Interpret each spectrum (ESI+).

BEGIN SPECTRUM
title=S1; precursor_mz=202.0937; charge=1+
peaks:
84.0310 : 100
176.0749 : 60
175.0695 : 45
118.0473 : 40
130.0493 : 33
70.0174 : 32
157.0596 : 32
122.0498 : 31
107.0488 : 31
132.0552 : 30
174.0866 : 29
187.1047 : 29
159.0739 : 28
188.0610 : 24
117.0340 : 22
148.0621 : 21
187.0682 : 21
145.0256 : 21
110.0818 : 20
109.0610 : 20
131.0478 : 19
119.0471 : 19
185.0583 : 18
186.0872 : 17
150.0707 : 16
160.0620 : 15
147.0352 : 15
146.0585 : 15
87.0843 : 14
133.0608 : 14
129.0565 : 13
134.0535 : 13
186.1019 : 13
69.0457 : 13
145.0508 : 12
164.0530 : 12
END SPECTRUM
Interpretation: Mass differences fit 3 H2O to 148.0621. Low-mass fragments fit 69.0457 C3H5N2+. No confident formula. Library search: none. Retention 41 s.

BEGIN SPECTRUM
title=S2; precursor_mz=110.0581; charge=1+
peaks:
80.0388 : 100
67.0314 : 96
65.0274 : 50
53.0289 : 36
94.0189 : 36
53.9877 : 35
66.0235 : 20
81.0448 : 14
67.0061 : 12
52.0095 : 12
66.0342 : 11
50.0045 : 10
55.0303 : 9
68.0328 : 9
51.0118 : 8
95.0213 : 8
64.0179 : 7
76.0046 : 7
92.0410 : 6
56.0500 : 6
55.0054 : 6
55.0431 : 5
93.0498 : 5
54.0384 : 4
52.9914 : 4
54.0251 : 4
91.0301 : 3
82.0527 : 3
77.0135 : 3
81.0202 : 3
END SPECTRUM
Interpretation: Low-mass fragments fit 66.0342 C4H4N+, 56.0500 C3H6N+, 55.0303 C2H3N2+. No confident formula. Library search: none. Retention 23 s.

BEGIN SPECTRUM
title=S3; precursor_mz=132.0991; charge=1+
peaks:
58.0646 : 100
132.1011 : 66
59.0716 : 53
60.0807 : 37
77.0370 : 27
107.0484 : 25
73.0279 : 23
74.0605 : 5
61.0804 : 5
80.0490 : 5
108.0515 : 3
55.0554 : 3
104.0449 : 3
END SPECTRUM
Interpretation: Low-mass fragments fit 74.0605 C3H8NO+, 60.0807 C3H10N+, 58.0646 C3H8N+. No confident formula. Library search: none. Retention 14 s.

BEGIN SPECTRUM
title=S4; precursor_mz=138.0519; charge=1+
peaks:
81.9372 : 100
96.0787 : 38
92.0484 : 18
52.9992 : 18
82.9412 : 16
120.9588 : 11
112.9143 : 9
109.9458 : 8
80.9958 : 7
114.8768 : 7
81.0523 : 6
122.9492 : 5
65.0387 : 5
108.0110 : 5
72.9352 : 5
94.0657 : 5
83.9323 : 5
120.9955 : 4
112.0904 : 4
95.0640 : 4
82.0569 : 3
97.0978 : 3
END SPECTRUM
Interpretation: Best ion formula, uncertain: C7H8NO2+. Retention 6 s.

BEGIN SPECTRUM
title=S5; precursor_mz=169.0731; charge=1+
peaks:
115.0427 : 100
116.0452 : 37
142.0547 : 24
141.0463 : 20
104.0421 : 18
79.0311 : 16
89.0264 : 16
143.0605 : 15
77.0269 : 11
51.0125 : 11
55.0442 : 10
167.0591 : 10
79.0436 : 10
59.0593 : 9 [C2H7N2+]
156.0519 : 8
85.0521 : 7
154.0510 : 7
112.0608 : 7
117.0475 : 6
64.0064 : 5
106.0508 : 5
140.0411 : 4
63.0110 : 3
102.0377 : 3
142.1110 : 3
128.0812 : 3
END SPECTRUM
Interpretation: Ion C9H10N2Na+, likely [M+Na]+ of C9H10N2; structure open. Another ion of the same compound would help confirm this. Retention 66 s.

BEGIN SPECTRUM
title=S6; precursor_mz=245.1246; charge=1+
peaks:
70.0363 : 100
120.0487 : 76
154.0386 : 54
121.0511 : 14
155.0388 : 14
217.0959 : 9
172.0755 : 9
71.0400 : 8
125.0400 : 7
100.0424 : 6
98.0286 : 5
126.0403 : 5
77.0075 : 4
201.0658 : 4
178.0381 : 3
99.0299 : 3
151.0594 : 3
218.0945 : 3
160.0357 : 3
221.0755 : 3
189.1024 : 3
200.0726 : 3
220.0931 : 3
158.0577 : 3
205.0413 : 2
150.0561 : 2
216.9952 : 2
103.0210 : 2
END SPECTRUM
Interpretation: Best ion formula, uncertain: C12H18N2NaO2+. Another ion of the same compound would help confirm this. Much of the strong signal is not assigned to this ion. Retention 78 s.

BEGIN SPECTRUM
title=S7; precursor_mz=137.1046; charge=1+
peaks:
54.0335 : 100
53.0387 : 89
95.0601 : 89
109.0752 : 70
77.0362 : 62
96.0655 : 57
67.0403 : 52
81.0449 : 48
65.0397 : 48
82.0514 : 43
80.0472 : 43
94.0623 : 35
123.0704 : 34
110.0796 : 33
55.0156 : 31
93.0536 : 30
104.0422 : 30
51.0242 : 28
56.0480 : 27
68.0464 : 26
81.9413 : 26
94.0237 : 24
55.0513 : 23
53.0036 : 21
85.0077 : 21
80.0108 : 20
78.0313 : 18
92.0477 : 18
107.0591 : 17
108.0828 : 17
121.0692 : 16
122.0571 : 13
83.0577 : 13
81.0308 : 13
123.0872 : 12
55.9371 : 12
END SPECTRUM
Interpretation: Mass differences fit C2H7N to 92.0477, C3H9N to 78.0313. Low-mass fragments fit 93.0536 C3H9O3+, 56.0480 C3H6N+. No confident formula. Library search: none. Retention 43 s.

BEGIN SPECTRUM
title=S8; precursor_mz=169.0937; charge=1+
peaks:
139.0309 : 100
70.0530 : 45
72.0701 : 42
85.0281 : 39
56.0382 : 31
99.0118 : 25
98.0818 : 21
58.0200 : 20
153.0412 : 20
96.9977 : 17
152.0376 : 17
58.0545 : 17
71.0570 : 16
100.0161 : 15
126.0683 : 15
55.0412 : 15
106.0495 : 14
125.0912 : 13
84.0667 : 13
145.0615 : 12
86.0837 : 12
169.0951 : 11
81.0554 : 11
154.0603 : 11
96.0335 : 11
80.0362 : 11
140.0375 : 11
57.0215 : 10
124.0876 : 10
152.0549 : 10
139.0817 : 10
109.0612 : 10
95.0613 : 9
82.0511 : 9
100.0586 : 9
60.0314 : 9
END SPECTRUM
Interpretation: No confident formula. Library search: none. Retention 41 s.

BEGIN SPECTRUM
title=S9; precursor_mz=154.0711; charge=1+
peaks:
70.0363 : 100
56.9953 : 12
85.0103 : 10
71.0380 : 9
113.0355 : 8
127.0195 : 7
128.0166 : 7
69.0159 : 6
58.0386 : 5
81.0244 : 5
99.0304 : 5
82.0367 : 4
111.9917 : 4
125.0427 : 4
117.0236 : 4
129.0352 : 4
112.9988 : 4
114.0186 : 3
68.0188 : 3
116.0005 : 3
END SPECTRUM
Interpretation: Best ion formula, uncertain: C5H8N5O+. This scan alone may not settle the call. Much of the strong signal is not assigned to this ion. Retention 78 s.

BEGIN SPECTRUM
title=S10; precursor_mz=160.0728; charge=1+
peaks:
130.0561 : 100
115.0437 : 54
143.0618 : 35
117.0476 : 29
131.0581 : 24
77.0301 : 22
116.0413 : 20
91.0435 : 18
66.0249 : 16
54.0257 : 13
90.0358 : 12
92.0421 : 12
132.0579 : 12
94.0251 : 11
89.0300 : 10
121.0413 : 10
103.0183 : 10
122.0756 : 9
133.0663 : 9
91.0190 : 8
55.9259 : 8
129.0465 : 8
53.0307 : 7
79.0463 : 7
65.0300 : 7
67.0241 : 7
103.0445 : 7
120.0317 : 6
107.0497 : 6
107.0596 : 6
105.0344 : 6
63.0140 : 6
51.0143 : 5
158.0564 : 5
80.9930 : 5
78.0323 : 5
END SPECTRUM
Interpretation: Best ion formula, uncertain: C8H11NNaO+. Another ion of the same compound would help confirm this. Much of the strong signal is not assigned to this ion. Retention 31 s.

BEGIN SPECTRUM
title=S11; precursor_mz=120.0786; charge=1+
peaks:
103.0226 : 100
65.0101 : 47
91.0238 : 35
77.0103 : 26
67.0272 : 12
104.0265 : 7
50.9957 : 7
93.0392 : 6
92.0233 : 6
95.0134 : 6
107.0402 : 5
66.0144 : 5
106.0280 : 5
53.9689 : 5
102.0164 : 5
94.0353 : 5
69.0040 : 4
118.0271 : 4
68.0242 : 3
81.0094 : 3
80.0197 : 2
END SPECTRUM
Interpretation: Best ion formula, uncertain: C6H11NNa+. Another ion of the same compound would help confirm this. Much of the strong signal is not assigned to this ion. Retention 82 s.

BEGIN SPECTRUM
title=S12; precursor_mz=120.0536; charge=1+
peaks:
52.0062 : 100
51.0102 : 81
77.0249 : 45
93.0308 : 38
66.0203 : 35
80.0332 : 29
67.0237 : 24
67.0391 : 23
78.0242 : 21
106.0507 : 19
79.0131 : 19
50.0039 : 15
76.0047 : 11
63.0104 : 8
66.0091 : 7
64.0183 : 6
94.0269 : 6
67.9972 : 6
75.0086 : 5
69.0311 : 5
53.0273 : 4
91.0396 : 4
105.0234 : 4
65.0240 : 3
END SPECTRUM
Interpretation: Low-mass fragments fit 75.0086 C2H3O3+. No confident formula. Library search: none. Retention 51 s.

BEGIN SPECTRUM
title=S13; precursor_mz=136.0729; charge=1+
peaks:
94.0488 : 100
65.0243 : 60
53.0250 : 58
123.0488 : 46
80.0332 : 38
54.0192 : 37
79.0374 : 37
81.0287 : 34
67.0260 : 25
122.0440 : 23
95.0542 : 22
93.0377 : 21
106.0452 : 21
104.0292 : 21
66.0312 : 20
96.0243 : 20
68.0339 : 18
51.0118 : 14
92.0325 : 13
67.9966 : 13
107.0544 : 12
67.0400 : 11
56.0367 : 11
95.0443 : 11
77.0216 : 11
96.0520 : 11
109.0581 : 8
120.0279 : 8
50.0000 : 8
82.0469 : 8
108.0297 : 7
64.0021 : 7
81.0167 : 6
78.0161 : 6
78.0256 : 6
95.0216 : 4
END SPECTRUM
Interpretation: Low-mass fragments fit 79.0374 C2H7O3+, 77.0216 C2H5O3+. No confident formula. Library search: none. Retention 35 s.

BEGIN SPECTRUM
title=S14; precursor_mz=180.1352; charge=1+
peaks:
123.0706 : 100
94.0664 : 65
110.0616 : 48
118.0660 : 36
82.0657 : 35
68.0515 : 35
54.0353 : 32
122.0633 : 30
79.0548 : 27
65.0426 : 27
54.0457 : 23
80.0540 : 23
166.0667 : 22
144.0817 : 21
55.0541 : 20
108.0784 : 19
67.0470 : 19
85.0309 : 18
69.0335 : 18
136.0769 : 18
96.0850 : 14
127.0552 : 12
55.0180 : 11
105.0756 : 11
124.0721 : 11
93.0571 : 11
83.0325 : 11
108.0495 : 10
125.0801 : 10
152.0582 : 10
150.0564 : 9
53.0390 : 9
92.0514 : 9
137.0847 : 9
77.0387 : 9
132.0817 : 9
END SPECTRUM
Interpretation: Low-mass fragments fit 55.0541 C4H7+. No confident formula. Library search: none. Retention 76 s.

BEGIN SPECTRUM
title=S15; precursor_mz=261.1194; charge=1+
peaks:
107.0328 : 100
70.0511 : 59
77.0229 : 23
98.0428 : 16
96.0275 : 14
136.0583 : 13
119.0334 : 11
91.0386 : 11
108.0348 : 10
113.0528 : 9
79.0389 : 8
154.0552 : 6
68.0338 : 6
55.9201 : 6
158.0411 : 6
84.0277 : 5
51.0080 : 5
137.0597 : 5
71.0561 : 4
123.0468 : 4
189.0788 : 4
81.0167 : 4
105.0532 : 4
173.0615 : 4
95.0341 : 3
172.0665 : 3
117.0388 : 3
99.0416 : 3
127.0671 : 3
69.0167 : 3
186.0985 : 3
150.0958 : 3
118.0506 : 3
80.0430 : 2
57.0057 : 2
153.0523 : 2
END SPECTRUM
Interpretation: Best ion formula, uncertain: C14H17N2O3+. This scan alone may not settle the call. Much of the strong signal is not assigned to this ion. Retention 56 s.

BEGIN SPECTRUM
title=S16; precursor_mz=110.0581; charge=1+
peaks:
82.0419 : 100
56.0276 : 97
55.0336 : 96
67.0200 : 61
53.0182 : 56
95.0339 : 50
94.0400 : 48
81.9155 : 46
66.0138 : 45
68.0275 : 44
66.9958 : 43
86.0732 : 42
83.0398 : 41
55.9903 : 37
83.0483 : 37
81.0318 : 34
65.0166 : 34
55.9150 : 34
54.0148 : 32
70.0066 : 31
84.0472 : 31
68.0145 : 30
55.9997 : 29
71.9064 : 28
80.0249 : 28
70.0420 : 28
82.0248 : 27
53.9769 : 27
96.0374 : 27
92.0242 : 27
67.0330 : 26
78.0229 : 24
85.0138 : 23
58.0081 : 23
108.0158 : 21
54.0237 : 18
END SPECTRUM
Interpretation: Mass differences fit HCN to 83.0483, 3 H2O to 56.0276. No confident formula. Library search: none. Retention 44 s.

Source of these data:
Species: Antarctic bacteria
Mass spectrometer: Agilent QTOF
Run details: treatment: sodium nitroprusside (SNP); medium: M2
Study: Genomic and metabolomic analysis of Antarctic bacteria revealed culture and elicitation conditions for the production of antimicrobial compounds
Keywords: Metabolome, Antarctic, Bacteria
MassIVE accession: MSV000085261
